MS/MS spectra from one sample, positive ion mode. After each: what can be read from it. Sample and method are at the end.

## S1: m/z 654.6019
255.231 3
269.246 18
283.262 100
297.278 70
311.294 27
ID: Tentative composition C40H80NO5+. RT = 13.7 min.
Peak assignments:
311.294 = C20H39O2+
297.278 = C19H37O2+
283.262 = C18H35O2+
269.246 = C17H33O2+

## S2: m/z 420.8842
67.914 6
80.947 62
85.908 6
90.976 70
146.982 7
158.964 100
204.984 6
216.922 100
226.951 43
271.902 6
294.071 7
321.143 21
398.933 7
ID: Reads as inorganic or metal-containing ion. Confidence 0.80. RT = 13.7 min

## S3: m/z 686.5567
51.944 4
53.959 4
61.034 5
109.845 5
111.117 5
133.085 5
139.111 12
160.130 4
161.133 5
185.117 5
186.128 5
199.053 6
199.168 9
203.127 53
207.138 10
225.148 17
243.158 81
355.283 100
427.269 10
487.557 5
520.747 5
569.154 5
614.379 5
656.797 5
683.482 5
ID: By mass alone: 139.111 C9H15O+, 111.117 C8H15+. Formula candidates: C39H76NO8+ 0.17. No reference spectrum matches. RT = 12.9 min

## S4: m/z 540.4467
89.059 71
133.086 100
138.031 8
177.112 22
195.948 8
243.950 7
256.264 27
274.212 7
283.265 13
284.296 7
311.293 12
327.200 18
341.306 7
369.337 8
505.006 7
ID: [M+NH4]+ of C28H58O8; a weak lead is CCCCCCCCCCCCCCOCCOCCOCCOCCOCCOCCOCCO or something close to it. Confidence 0.51. RT = 13.3 min.
Peak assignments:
327.200 = C14H31O8+
Candidates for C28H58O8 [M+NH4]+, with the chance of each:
CCCCCCCCCCCCCCOCCOCCOCCOCCOCCOCCOCCO: 51%
something else: 49%

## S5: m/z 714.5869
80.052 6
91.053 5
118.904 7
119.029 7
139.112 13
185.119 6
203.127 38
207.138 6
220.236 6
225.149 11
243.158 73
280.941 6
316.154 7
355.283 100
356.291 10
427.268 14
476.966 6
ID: Formula candidates: C41H80NO8+ 0.50. If right, neutral C41H79NO8, [M+H]+. Assuming C41H80NO8+: fragments: 355.283 C21H39O4+, 243.158 C13H23O4+, 203.127 C10H19O4+, 139.112 C9H15O+, 91.053 C7H7+. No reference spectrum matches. RT = 12.8 min

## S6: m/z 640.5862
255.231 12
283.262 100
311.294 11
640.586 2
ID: Tentative composition C39H78NO5+. RT = 13.6 min.
Peak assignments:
640.586 = C39H78NO5+ (precursor)
311.294 = C20H39O2+
283.262 = C18H35O2+
255.231 = C16H31O2+

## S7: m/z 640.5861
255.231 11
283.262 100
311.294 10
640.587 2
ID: Tentative composition C39H78NO5+. RT = 13.1 min.
Peak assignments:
640.587 = C39H78NO5+ (precursor)
311.294 = C20H39O2+
283.262 = C18H35O2+
255.231 = C16H31O2+

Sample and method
Source given for the study: environmental samples
Mass spectrometer: LTQ Orbitrap Elite
Material: sea spray aerosol on filter
Project: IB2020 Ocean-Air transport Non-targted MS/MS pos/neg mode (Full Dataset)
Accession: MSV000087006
